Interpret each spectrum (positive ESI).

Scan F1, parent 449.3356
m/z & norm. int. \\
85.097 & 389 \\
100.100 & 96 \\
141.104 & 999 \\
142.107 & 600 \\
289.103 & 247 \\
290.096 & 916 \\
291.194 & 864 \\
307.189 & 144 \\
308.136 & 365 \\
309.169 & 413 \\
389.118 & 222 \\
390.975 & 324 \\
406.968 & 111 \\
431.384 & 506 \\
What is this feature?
Best ion formula, uncertain: C26H45N2O4+. This scan alone may not settle the call. Much of the strong signal is not assigned to this ion. Eluted at 1762 s.

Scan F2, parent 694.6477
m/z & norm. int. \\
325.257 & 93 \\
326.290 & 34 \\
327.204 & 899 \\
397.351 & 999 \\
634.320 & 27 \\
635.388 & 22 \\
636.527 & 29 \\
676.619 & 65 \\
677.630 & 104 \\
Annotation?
Best ion formula, uncertain: C47H84NO2+. This scan alone may not settle the call. Much of the strong signal is not assigned to this ion. Eluted at 1730 s.

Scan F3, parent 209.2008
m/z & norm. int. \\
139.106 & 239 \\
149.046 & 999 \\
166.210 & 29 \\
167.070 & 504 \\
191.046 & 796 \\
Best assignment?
Likely siloxane background ion. This scan alone may not settle the call. Eluted at 1773 s.

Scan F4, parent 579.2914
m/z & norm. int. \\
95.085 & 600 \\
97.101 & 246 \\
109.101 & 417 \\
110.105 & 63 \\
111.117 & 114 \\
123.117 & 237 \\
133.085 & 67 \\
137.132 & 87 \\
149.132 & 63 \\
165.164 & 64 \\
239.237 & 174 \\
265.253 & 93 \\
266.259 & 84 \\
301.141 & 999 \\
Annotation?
Best ion formula, uncertain: C32H44NaO8+. Eluted at 1767 s.
Annotated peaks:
- m/z 95.085 C7H11+
- m/z 97.101 C7H13+
- m/z 109.101 C8H13+
- m/z 111.117 C8H15+
- m/z 123.117 C9H15+
- m/z 137.132 C10H17+
- m/z 149.132 C11H17+
- m/z 165.164 C12H21+
- m/z 239.237 C16H31O+
- m/z 265.253 C18H33O+
- m/z 301.141 C16H22NaO4+

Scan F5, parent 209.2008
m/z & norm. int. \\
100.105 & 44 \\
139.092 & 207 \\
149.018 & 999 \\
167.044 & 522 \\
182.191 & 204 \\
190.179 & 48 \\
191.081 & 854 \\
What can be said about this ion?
Composition C13H25N2+; not identified further. This scan alone may not settle the call. Much of the strong signal is not assigned to this ion. Eluted at 1736 s.

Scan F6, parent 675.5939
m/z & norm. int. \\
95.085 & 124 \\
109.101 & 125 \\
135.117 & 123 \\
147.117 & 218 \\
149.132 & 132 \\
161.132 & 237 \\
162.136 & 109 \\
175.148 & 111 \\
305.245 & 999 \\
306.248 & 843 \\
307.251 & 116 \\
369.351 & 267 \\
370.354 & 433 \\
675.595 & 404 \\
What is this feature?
Probably CE 18:1, C45H78O2, as [M+Na]+. The selected precursor is its M+2 isotope peak. Eluted at 1751 s.

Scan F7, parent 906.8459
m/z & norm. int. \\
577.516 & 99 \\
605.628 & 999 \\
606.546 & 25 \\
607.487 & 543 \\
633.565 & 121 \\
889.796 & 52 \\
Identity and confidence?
Best ion formula, uncertain: C57H112NO6+. This scan alone may not settle the call. Eluted at 1754 s.

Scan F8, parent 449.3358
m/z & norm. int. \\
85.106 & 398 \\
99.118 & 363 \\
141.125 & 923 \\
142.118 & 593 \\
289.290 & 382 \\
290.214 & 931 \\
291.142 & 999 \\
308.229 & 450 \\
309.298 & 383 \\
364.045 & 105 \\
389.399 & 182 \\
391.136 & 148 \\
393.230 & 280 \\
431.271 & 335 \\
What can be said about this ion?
Best ion formula, uncertain: C26H45N2O4+. This scan alone may not settle the call. Eluted at 1796 s.

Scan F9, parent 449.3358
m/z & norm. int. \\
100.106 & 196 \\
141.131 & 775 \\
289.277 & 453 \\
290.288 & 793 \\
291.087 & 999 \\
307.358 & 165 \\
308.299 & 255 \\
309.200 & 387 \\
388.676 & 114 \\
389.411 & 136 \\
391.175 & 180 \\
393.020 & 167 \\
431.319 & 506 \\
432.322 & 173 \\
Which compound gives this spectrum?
Best ion formula, uncertain: C26H45N2O4+. This scan alone may not settle the call. Much of the strong signal is not assigned to this ion. Eluted at 1734 s.

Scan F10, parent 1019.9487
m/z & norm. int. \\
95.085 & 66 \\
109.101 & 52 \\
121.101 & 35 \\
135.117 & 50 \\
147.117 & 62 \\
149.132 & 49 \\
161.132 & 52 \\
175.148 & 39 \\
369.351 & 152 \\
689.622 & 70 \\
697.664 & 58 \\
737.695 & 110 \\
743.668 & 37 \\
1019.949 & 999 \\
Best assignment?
C72H123O2+; most likely C72H122O2 as [M+H]+. No structure assigned. This scan alone may not settle the call. Eluted at 1743 s.
Annotated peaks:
- m/z 95.085 C7H11+
- m/z 109.101 C8H13+
- m/z 121.101 C9H13+
- m/z 135.117 C10H15+
- m/z 147.117 C11H15+
- m/z 149.132 C11H17+
- m/z 161.132 C12H17+
- m/z 175.148 C13H19+
- m/z 369.351 C27H45+
- m/z 689.622 C48H81O2+
- m/z 697.664 C51H85+
- m/z 737.695 C54H89+
- m/z 743.668 C52H87O2+
- m/z 1019.949 precursor
Chance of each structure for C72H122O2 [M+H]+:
- CC(C)CCCC(C)C1CCC2C3CC=C4CC(CCCCCCCCC=CCCCCCCCC(=O)OC5CCC6(C)C(=CCC7C6CCC6(C)C(C(C)CCCC(C)C)CCC76)C5)CCC4(C)C3CCC12C (25%)
- not listed (75%)

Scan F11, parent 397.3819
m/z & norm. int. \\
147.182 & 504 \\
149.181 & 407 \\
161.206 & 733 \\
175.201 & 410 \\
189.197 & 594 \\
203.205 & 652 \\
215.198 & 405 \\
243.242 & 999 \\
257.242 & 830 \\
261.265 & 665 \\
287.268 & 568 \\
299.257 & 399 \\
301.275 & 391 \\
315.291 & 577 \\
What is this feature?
Best ion formula, uncertain: C29H49+. This scan alone may not settle the call. Much of the strong signal is not assigned to this ion. Eluted at 1727 s.

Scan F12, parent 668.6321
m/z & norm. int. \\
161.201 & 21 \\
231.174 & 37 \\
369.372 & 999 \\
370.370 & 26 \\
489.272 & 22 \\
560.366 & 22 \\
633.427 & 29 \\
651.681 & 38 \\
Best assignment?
Best ion formula, uncertain: C45H82NO2+. Eluted at 1747 s.
Annotated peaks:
- m/z 369.372 C24H49O2+

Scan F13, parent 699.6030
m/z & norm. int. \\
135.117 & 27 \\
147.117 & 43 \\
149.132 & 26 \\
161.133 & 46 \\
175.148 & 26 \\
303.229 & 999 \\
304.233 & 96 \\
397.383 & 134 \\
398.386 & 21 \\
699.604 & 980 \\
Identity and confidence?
[M+Na]+ of C47H80O2; probably SE 29:1/18:2, CCCCCC=CCC=CCCCCCCCC(=O)OC1CCC2(C)C(=CCC3C2CCC2(C)C(C(C)CCC(CC)C(C)C)CCC32)C1 or a near isomer. Likely class: Steroids and steroid derivatives. Eluted at 1731 s.
Annotated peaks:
- m/z 147.117 C11H15+
- m/z 161.133 C12H17+
- m/z 303.229 C18H32NaO2+
- m/z 397.383 C29H49+
- m/z 699.604 precursor
Chance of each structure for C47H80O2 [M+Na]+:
- SE 29:1/18:2, CCCCCC=CCC=CCCCCCCCC(=O)OC1CCC2(C)C(=CCC3C2CCC2(C)C(C(C)CCC(CC)C(C)C)CCC32)C1 (79%)
- not listed (21%)

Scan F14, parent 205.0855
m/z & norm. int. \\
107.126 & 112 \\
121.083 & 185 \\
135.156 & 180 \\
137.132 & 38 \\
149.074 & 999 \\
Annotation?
Composition C12H13O3+; not identified further. This scan alone may not settle the call. Much of the strong signal is not assigned to this ion. Eluted at 1741 s.

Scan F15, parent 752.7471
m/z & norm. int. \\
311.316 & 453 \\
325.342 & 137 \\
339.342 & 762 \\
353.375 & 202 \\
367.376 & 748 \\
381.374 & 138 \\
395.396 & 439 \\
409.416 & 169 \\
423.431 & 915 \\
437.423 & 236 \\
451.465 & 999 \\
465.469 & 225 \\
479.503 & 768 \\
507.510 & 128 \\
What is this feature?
Best ion formula, uncertain: C48H98NO4+. Much of the strong signal is not assigned to this ion. Eluted at 1735 s.

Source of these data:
Sample origin: Homo sapiens
Extract: modified Folch chloroform/methanol
Method: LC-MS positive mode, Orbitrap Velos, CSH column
Material: plasma
Project: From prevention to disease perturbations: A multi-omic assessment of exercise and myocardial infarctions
